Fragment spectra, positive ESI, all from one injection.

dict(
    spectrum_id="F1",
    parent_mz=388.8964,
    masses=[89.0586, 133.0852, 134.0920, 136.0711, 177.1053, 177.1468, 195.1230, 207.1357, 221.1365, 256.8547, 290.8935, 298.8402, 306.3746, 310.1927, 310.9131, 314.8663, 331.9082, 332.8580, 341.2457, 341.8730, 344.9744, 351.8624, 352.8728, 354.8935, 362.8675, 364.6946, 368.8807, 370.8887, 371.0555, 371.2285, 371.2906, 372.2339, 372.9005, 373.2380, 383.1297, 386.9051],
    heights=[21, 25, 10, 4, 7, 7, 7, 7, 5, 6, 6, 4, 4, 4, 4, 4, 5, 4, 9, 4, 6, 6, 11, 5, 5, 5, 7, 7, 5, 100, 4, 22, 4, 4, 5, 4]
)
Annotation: Neutral losses: 2 H2O to 352.8728. No formula scored well. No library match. tR 2.4 min.

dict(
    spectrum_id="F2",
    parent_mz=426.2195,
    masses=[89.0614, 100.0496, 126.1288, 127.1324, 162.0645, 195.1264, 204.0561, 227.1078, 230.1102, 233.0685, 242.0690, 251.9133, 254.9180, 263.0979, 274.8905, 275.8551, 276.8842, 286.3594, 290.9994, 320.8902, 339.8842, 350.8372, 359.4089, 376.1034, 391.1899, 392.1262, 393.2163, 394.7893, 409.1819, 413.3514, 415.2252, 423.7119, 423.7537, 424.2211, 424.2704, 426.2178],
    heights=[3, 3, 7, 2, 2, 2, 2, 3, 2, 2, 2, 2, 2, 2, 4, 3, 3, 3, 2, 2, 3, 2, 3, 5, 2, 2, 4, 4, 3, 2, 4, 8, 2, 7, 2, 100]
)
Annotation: No formula scored well. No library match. tR 3.2 min.

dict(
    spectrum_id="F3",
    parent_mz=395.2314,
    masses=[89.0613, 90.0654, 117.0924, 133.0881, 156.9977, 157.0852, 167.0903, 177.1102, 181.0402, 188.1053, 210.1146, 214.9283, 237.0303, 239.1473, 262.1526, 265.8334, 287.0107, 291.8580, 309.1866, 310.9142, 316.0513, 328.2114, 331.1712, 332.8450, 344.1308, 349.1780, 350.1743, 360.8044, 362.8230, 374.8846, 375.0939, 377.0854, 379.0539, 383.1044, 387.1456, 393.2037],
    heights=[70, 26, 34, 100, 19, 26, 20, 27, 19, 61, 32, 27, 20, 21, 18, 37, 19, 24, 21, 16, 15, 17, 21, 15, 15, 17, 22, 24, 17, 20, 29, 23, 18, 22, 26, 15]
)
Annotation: Neutral losses: C2H7N to 350.1743. No formula scored well. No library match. tR 3.2 min.

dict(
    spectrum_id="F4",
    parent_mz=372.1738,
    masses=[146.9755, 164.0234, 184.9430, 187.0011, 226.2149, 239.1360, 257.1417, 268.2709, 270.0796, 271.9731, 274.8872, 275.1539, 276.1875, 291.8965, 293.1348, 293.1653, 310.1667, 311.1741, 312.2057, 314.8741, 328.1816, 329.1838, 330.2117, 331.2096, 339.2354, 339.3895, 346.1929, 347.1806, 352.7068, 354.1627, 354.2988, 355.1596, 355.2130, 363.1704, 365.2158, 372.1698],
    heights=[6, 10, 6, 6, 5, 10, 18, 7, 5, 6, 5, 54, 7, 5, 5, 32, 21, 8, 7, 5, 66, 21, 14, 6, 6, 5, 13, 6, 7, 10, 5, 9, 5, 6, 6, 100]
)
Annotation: Neutral losses: H2O to 354.1627, CO2 to 328.1816. Tentative formulas, best first: C20H26N3O2S+ (score 0.50, explains 60%). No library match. tR 5.2 min.

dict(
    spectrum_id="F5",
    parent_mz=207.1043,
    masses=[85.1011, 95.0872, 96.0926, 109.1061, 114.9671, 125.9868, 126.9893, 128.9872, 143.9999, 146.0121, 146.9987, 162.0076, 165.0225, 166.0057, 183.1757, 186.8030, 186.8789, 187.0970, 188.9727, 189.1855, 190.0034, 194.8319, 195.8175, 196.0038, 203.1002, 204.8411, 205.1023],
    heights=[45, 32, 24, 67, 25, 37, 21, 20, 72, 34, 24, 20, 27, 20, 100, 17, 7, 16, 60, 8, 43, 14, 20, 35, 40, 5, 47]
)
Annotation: Neutral losses: HF to 187.0970. No formula scored well. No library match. tR 5.2 min.

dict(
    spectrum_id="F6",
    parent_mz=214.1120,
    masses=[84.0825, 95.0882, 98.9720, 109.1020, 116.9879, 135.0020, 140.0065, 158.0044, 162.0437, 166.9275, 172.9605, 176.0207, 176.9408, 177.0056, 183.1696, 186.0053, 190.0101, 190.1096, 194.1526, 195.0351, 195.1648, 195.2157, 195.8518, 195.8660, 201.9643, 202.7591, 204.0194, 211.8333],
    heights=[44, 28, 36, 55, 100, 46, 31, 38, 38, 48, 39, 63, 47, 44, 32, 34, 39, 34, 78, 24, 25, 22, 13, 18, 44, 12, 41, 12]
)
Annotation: No formula scored well. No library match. tR 5.2 min.

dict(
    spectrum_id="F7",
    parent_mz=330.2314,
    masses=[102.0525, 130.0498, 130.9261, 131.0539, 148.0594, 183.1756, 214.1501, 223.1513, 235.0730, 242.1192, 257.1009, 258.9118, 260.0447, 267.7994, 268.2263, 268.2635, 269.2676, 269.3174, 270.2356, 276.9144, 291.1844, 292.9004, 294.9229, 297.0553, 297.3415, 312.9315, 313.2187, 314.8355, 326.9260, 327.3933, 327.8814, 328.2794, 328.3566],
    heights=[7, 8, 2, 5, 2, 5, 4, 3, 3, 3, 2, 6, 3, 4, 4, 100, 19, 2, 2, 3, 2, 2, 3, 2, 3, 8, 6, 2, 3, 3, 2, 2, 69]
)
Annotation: Best ion formula, uncertain: C17H32NO5+. This scan alone may not settle the call. Much of the strong signal is not assigned to this ion. tR 5.3 min.

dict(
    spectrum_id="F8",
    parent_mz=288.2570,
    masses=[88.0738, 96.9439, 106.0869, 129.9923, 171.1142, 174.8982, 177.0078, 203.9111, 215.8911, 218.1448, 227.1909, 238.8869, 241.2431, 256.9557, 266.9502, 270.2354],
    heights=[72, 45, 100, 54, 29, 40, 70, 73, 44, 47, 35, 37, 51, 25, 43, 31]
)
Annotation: Composition C16H34NO3+; not identified further. This scan alone may not settle the call. Much of the strong signal is not assigned to this ion. tR 5.3 min.

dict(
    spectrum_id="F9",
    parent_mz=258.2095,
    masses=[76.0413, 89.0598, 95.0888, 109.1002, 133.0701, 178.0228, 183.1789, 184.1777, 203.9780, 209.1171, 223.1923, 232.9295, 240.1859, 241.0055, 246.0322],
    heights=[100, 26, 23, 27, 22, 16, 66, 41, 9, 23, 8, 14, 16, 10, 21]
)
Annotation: Neutral losses: C2H5NO2 to 183.1789. No formula scored well. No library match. tR 5.5 min.

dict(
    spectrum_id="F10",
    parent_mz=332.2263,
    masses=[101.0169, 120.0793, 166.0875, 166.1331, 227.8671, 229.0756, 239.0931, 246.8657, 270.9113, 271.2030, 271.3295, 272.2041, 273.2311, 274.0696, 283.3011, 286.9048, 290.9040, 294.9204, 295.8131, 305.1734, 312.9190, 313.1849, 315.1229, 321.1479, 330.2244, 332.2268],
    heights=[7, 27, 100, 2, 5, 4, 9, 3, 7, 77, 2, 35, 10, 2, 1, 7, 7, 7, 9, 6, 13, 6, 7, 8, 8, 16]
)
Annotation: Best ion formula, uncertain: C20H30NO3+. This scan alone may not settle the call. Confidence 0.77. tR 5.7 min.
Peak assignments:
120.0793 C8H10N+
166.0875 C9H12NO2+
271.2030 C19H27O+ loss of CH3NO2

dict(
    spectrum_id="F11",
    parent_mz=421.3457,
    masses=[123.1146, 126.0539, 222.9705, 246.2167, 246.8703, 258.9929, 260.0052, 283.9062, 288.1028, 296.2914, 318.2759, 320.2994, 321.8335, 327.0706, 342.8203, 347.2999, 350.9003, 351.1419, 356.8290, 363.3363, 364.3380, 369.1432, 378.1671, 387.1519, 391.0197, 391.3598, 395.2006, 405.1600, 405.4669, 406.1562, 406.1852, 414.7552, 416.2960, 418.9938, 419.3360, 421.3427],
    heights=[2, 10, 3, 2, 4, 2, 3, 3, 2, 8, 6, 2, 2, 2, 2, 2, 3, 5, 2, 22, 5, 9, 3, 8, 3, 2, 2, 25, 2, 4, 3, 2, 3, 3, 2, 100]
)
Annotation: Composition C23H46N2NaO3+; not identified further. Another ion of the same compound would help confirm this. tR 5.9 min.

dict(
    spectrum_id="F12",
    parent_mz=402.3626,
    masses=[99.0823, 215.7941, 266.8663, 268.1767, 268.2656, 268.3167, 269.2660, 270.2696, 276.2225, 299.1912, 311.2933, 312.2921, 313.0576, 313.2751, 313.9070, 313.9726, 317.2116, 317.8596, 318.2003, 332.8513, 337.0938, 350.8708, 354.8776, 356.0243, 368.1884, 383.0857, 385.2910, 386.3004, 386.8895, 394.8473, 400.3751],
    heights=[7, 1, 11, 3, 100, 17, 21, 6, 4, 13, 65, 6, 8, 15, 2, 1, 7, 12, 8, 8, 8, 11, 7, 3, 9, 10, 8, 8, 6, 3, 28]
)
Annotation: Best ion formula, uncertain: C23H48NO4+. This scan alone may not settle the call. Confidence 0.77. tR 6.8 min.
Peak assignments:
99.0823 C6H11O+
268.2656 C17H34NO+
311.2933 C20H39O2+ loss of C3H9NO2
312.2921 C19H38NO2+ loss of C4H10O2
313.2751 C19H37O3+ loss of C4H11NO

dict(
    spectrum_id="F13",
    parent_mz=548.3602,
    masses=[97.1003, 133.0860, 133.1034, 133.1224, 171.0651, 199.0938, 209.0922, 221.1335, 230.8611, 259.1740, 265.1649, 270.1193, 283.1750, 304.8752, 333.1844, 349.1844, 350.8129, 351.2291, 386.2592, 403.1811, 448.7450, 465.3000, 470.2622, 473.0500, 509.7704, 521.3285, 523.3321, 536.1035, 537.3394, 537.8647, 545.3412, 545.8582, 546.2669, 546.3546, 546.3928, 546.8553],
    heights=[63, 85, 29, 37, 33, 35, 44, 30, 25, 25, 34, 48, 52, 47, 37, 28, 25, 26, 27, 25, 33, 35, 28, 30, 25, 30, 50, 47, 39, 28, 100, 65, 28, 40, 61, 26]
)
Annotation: No formula scored well. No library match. tR 7.1 min.

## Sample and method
Source: Homo sapiens
Acquired on: maXis
Clinical group: healthy
Method: C18 reverse phase, ESI positive, maXis
Extract: ethanol-water 1:1
Material: facial skin swab
Study: Shiseido skin samples
